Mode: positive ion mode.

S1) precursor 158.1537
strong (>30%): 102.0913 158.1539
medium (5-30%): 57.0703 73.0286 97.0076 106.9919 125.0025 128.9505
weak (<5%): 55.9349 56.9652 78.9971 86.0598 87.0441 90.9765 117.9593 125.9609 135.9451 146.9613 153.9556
C9H20NO+; most likely C9H19NO as [M+H]+. No structure assigned. Eluted at 5.0 min.

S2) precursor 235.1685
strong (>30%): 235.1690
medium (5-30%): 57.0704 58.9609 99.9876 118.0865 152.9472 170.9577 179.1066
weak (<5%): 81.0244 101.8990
Best ion formula, uncertain: C15H23O2+. The call may need more than this one scan. Eluted at 5.0 min.

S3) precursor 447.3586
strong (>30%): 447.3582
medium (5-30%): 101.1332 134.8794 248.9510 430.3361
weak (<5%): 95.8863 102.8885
Best ion formula, uncertain: C27H47N2O3+. This scan alone may not settle the call. Eluted at 5.1 min.

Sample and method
Species named by the depositors: Homo sapiens
Mass spectrometer: Q Exactive
Preparation in this study: Thermo Q Exactive, C18 reversed-phase UHPLC, positive polarity data-dependent LC-MS/MS.
This injection: method: C18 RP-UHPLC, positive mode, Q Exactive; product: Abbott Total Comfort; material: baby formula
Data set: FOOD Project - Baby Formula
Accession: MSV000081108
